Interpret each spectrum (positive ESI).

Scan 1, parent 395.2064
74.097 39
105.070 15 C8H9+
107.086 24 C8H11+
119.086 23 C9H11+
121.101 42
133.101 12
147.117 15 C11H15+
151.112 20 C10H15O+
159.117 17 C12H15+
161.132 100 C12H17+
163.148 11 C12H19+
173.132 15 C13H17+
175.148 15 C13H19+
179.143 66 C12H19O+
187.112 12 C13H15O+
205.122 24 C13H17O2+ (loss of C8H14O5)
283.169 16 C19H23O2+ (loss of C2H8O5)
301.180 15 C19H25O3+ (loss of C2H6O4)
Interpretation: C21H31O7+; most likely C21H30O7 as [M+H]+. No structure assigned. It comes off at 5.7 min.
Possible structures for C21H30O7 [M+H]+ (probability): C=CC1(C)CC(=O)C2(O)C(C)(O1)C1OC(=O)OC1C1C(C)(C)CCC(O)C12C (0.10); C=CC1(C)CC(=O)C23OC(=O)OC4CCC(C)(C)C(C(O)C(O)C2(C)O1)C43C (0.06); not listed (0.84)

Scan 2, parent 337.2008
71.050 12 C4H7O+
74.097 25
81.070 16 C6H9+
93.070 12 C7H9+
95.086 23 C7H11+
101.060 12 C5H9O2+
105.070 19 C8H9+
107.086 14 C8H11+
113.060 10 C6H9O2+
119.086 35 C9H11+
121.101 39
133.101 17
147.117 14 C11H15+ (loss of C8H14O5)
159.117 11 C12H15+ (loss of C7H14O5)
161.133 100 C12H17+ (loss of C7H12O5)
162.136 13
163.148 21 C12H19+ (loss of C7H10O5)
179.143 50 C12H19O+ (loss of C7H10O4)
Interpretation: Ion formula probably C19H29O5+. It comes off at 5.7 min.

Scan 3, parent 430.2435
57.071 9 C4H9+
74.097 100
89.060 5 C4H9O2+
105.070 9 C8H9+
107.086 20 C8H11+
119.086 7 C9H11+
121.101 20
133.101 14
145.102 6 C11H13+
151.111 12 C10H15O+
159.117 13 C12H15+
161.133 10 C12H17+
177.127 5 C12H17O+
179.142 9 C12H19O+
187.112 6 C13H15O+
205.123 5 C13H17O2+
217.945 16
253.159 7 C18H21O+ (loss of C3H15NO7)
Interpretation: Ion formula probably C21H36NO8+. It comes off at 5.7 min.

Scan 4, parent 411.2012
74.097 71
93.070 14 C7H9+
105.070 18 C8H9+
107.086 29 C8H11+
119.086 16 C9H11+
121.101 27
123.117 18 C9H15+
133.101 16
145.101 16 C11H13+
151.111 15 C10H15O+
159.117 19 C12H15+
161.133 100 C12H17+
179.143 79 C12H19O+
223.148 14 C17H19+ (loss of C4H12O8)
233.116 23
251.127 42 C14H19O4+ (loss of C7H12O4)
283.168 18
301.179 18
Interpretation: C21H31O8+; most likely C21H30O8 as [M+H]+. No structure assigned. It comes off at 5.7 min.

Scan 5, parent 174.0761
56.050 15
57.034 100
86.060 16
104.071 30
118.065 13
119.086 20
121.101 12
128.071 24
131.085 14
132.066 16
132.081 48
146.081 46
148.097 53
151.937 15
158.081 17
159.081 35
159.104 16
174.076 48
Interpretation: The ion is C7H12NO4+. It comes off at 5.7 min.

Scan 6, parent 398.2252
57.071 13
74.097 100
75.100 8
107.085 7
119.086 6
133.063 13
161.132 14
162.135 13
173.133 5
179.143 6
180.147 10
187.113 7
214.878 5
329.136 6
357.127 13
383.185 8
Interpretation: Ion formula probably C21H33O7+. What was isolated is the M+1 isotope of that ion. It comes off at 5.7 min.

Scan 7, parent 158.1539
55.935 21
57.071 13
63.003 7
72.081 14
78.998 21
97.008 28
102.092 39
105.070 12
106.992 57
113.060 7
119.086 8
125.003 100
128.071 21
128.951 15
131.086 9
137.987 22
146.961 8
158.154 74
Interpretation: Ion formula probably C9H20NO+. Some main peaks are unassigned, so the spectrum may be mixed. It comes off at 5.7 min.

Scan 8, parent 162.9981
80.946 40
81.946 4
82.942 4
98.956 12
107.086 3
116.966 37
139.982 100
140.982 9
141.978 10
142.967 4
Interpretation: Reads as inorganic or metal-containing ion. It comes off at 5.8 min.

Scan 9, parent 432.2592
74.097 10
81.070 3
93.070 4 C7H9+
105.070 9 C8H9+
119.086 18 C9H11+
121.101 22
123.080 3
133.101 3
161.132 100 C12H17+
162.136 14
179.143 63 C12H19O+
180.147 9
Interpretation: Ion formula probably C21H38NO8+. It comes off at 5.8 min.

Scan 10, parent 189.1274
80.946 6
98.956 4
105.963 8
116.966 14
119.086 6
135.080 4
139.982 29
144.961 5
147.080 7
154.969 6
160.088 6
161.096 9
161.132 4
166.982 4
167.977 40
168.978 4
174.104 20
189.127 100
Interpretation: Ion formula probably C13H17O+. It comes off at 5.8 min.

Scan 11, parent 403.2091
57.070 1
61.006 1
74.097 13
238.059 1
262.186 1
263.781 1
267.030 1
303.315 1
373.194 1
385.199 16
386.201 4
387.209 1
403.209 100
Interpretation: Ion formula probably C21H32NaO6+. It comes off at 5.8 min.

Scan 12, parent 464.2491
55.055 11 C4H7+
74.097 38
81.070 13 C6H9+
93.070 23 C7H9+
95.086 16 C7H11+
105.070 32 C8H9+
107.086 44 C8H11+
109.102 18 C8H13+
119.086 47 C9H11+
121.101 100
133.101 14
135.117 24 C10H15+
145.101 22 C11H13+
147.117 11 C11H15+
159.117 14 C12H15+
161.133 79 C12H17+
162.136 10
179.143 30 C12H19O+
Interpretation: Ion formula probably C21H38NO10+. It comes off at 5.8 min.

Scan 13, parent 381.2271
57.071 12 C4H9+
74.097 83
135.080 11 C9H11O+
161.096 11 C11H13O+
173.133 14 C13H17+
187.112 19 C13H15O+ (loss of C8H18O5)
189.127 100 C13H17O+ (loss of C8H16O5)
190.131 19
239.180 49 C18H23+ (loss of C3H10O6)
247.133 29 C15H19O3+ (loss of C6H14O3)
257.190 66 C18H25O+ (loss of C3H8O5)
258.193 13
267.174 23 C19H23O+ (loss of C2H10O5)
285.185 63 C19H25O2+ (loss of C2H8O4)
286.189 14
299.200 11 C20H27O2+ (loss of CH6O4)
303.196 18 C19H27O3+ (loss of C2H6O3)
317.211 16 C20H29O3+ (loss of CH2O2 + H2O)
Interpretation: C21H33O6+; most likely C21H32O6 as [M+H]+. No structure assigned. It comes off at 5.8 min.

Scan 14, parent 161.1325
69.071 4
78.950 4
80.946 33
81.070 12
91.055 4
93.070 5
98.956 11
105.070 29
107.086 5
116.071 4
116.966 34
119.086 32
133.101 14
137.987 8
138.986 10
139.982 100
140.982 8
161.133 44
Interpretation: The ion is C12H17+. Some main peaks are unassigned, so the spectrum may be mixed. It comes off at 5.8 min.

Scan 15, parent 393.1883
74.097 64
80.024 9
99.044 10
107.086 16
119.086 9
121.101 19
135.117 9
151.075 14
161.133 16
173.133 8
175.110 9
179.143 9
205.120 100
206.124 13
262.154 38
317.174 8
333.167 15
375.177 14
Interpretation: Low-mass fragments fit 173.133 C13H17+, 161.133 C12H17+, 135.117 C10H15+, 119.086 C9H11+, 107.086 C8H11+, 99.044 C5H7O2+, 74.097 C4H12N+. It comes off at 5.8 min.

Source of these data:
Source given for the study: environmental samples
Instrument: Q Exactive HF
Preparation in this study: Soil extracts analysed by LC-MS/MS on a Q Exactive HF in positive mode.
Material: forest soil
Setting: forest
Method: positive mode LC-MS/MS, Q Exactive HF
Study: Tuebingen Forest Soil Meta-Metabolome
Keywords: Soil, Meta-Metabolome
Repository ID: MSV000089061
